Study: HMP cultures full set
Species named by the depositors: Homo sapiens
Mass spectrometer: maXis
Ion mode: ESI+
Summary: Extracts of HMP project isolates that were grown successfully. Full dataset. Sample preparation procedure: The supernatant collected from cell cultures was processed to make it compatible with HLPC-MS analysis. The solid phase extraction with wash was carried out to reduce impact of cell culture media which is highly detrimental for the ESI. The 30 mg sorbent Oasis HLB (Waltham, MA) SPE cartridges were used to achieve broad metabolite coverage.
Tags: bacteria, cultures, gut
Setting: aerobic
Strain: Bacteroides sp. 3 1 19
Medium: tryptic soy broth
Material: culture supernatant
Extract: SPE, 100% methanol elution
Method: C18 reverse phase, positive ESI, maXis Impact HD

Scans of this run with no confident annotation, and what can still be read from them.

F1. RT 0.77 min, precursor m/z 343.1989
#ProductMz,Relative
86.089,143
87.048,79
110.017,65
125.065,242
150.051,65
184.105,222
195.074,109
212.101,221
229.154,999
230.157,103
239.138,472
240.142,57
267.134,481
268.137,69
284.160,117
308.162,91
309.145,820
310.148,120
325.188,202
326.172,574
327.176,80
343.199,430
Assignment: Best ion formula, uncertain: C15H27N4O5+. Confidence 0.77.
Peaks:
  150.051 = C3H8N3O4+
  212.101 = C9H14N3O3+
  229.154 = C11H21N2O3+
  239.138 = C12H19N2O3+
  267.134 = C13H19N2O4+
  284.160 = C13H22N3O4+
  308.162 = C15H22N3O4+
  325.188 = C15H25N4O4+
  326.172 = C15H24N3O5+
  343.199 = precursor

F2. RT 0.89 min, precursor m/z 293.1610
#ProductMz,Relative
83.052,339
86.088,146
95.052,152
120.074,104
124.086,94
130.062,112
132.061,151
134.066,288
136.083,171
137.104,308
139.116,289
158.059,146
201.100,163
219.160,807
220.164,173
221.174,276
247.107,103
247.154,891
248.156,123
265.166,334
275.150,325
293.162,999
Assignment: Composition C14H21N4O3+; not identified further. Likely class: Carboxylic acids and derivatives. A better scan would help confirm this. Confidence 0.94.
Peaks:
  124.086 = C6H10N3+
  158.059 = C10H8NO+
  201.100 = C12H13N2O+
  219.160 = C12H19N4+
  221.174 = C12H21N4+
  247.107 = C13H15N2O3+
  247.154 = C13H19N4O+
  265.166 = C13H21N4O2+
  275.150 = C14H19N4O2+
  293.162 = precursor

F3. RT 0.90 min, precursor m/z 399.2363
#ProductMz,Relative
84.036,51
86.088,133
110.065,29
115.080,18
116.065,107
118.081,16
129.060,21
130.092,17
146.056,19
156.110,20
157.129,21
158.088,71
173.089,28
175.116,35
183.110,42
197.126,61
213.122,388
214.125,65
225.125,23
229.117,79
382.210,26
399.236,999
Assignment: Best ion formula, uncertain: C17H31N6O5+. A better scan would help confirm this. Confidence 0.53.
Peaks:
  146.056 = C4H8N3O3+
  183.110 = C7H13N5O+•
  213.122 = C10H17N2O3+
  229.117 = C10H17N2O4+
  399.236 = precursor

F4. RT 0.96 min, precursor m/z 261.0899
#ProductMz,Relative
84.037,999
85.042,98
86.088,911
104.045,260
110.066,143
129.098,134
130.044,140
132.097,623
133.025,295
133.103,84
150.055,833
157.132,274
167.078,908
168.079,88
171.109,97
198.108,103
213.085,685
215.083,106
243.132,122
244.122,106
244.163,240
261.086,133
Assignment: Best ion formula, uncertain: C10H17N2O4S+.

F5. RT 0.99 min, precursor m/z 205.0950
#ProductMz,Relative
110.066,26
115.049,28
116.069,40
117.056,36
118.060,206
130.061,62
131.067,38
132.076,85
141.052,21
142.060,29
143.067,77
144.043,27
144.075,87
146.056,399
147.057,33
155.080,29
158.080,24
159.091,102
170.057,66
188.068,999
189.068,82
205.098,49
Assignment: Best ion formula, uncertain: C6H13N4O4+.

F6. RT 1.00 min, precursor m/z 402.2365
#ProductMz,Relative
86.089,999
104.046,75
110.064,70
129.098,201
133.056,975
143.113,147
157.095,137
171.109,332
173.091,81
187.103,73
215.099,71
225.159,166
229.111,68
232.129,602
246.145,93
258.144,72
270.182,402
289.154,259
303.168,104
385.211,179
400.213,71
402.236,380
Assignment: Ion C17H32N5O6+, likely [M+H]+ of C17H31N5O6; structure open.

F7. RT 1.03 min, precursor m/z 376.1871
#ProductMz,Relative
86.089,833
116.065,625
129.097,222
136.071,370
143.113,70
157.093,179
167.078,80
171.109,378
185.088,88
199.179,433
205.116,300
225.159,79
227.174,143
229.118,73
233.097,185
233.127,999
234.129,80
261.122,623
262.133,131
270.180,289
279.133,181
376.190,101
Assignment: Composition C19H26N3O5+; not identified further. A better scan would help confirm this.

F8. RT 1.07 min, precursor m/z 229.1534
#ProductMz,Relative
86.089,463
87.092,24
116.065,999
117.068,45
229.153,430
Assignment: Best ion formula, uncertain: C11H21N2O3+. A better scan would help confirm this. Some main peaks are unassigned, so the spectrum may be mixed.

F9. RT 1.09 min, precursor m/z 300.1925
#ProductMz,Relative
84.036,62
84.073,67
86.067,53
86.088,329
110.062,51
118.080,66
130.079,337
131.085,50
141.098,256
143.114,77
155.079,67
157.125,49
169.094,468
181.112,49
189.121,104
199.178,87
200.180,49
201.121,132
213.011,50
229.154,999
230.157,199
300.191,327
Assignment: Best ion formula, uncertain: C14H26N3O4+. A better scan would help confirm this.

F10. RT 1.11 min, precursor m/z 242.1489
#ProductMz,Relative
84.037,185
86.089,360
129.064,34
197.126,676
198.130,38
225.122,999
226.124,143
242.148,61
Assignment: Ion C11H20N3O3+, likely [M+H]+ of C11H19N3O3; structure open. Confidence 0.75.
Peaks:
  197.126 = C10H17N2O2+
  225.122 = C11H17N2O3+
  242.148 = precursor

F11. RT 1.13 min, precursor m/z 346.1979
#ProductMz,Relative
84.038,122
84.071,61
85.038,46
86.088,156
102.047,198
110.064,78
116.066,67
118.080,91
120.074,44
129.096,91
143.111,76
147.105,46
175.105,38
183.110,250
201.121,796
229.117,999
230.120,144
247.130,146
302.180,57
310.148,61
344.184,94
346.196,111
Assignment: Composition C15H28N3O6+; not identified further. A better scan would help confirm this.

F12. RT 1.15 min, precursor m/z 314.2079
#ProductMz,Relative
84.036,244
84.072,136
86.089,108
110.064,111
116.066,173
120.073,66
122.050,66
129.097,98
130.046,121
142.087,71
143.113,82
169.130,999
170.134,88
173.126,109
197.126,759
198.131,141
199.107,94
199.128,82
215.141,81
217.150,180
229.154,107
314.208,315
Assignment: Composition C15H28N3O4+; not identified further. A better scan would help confirm this. Some main peaks are unassigned, so the spectrum may be mixed.

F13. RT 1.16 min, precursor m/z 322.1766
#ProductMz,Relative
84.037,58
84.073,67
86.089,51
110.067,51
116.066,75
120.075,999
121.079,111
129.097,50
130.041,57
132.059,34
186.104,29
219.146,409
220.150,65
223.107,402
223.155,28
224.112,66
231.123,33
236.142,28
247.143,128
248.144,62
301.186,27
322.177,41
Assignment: Composition C16H24N3O4+; not identified further. A better scan would help confirm this. Some main peaks are unassigned, so the spectrum may be mixed.

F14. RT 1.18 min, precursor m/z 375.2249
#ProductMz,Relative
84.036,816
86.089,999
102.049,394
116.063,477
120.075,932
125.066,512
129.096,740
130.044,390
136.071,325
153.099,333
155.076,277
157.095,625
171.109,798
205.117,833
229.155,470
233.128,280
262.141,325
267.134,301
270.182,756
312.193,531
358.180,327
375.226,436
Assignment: Best ion formula, uncertain: C16H31N4O6+. A better scan would help confirm this.

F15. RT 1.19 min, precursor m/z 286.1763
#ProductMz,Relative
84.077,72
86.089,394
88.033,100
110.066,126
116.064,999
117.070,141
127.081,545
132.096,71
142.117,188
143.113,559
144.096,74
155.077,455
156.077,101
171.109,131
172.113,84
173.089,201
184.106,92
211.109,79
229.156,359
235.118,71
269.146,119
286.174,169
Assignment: Best ion formula, uncertain: C13H24N3O4+. A better scan would help confirm this. Some main peaks are unassigned, so the spectrum may be mixed.

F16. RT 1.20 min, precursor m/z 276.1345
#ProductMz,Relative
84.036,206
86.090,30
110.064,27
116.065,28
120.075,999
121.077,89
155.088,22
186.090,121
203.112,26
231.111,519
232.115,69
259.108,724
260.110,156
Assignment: Best ion formula, uncertain: C14H18N3O3+. Confidence 0.54.
Structure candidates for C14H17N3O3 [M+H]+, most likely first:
  Cyclo(S-Phe-S-Gln), NC(=O)CCC1NC(=O)C(Cc2ccccc2)NC1=O (0.45)
  other (0.55)
Peaks:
  186.090 = C12H12NO+
  231.111 = C13H15N2O2+
  259.108 = C14H15N2O3+

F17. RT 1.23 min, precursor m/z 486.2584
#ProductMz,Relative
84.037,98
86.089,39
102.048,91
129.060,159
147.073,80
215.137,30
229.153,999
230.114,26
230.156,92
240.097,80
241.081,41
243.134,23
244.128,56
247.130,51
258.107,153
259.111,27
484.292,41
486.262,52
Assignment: Ion C21H36N5O8+, likely [M+H]+ of C21H35N5O8; structure open. Confidence 0.78.
Structure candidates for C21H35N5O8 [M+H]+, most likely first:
  CCC(C)C(NC(=O)C1CCCN1C(=O)C(CCC(N)=O)NC(=O)C(N)CCC(=O)O)C(=O)O (in silico) (0.06)
  CC(C)CC(NC(=O)C1CCCN1C(=O)C(CCC(N)=O)NC(=O)C(N)CCC(=O)O)C(=O)O (in silico) (0.05)
  other (0.89)
Peaks:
  229.153 = C11H21N2O3+
  240.097 = C10H14N3O4+
  241.081 = C10H13N2O5+
  244.128 = C10H18N3O4+
  258.107 = C10H16N3O5+

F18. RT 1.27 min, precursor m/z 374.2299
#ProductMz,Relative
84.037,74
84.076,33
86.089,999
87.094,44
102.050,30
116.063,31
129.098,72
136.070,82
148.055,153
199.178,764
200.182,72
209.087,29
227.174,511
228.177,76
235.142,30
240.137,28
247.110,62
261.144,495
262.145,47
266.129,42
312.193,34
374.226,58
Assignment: Ion C17H32N3O6+, likely [M+H]+ of C17H31N3O6; structure open. Confidence 0.93.
Structure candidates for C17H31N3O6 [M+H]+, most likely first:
  Leu-Leu-Glu, CC(C)CC(N)C(=O)NC(CC(C)C)C(=O)NC(CCC(=O)O)C(=O)O (0.11)
  Ile-Leu-Glu, CCC(C)C(N)C(=O)NC(CC(C)C)C(=O)NC(CCC(=O)O)C(=O)O (0.08)
  Leu-Ile-Glu, CCC(C)C(NC(=O)C(N)CC(C)C)C(=O)NC(CCC(=O)O)C(=O)O (0.04)
  Ile-Ile-Glu, CCC(C)C(N)C(=O)NC(C(=O)NC(CCC(=O)O)C(=O)O)C(C)CC (0.04)
  other (0.73)
Peaks:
  136.070 = C3H10N3O3+
  199.178 = C11H23N2O+
  227.174 = C12H23N2O2+
  261.144 = C11H21N2O5+
  262.145 = C15H20NO3+
  374.226 = precursor

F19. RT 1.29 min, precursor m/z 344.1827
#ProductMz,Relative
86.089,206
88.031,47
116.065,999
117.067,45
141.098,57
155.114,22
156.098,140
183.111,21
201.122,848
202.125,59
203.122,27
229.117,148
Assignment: Composition C15H26N3O6+; not identified further. A better scan would help confirm this. Some main peaks are unassigned, so the spectrum may be mixed.

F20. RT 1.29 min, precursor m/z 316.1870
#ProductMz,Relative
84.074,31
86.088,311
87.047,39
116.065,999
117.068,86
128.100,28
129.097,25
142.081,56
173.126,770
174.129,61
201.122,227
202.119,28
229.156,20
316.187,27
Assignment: Best ion formula, uncertain: C14H26N3O5+. A better scan would help confirm this. Some main peaks are unassigned, so the spectrum may be mixed.

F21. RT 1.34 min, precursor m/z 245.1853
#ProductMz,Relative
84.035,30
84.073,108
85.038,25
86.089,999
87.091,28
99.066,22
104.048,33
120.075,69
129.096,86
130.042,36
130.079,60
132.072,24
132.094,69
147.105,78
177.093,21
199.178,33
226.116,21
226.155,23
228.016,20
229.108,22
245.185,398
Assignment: Best ion formula, uncertain: C12H25N2O3+. A better scan would help confirm this. Some main peaks are unassigned, so the spectrum may be mixed.

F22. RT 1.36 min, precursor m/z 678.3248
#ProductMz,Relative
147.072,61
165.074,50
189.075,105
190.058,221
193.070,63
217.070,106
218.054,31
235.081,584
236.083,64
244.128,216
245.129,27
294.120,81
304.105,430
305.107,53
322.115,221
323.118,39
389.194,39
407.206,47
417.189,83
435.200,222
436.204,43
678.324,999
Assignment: Best ion formula, uncertain: C29H44N9O10+. Confidence 0.84.
Peaks:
  189.075 = C8H13O5+
  245.129 = C14H17N2O2+
  678.324 = precursor
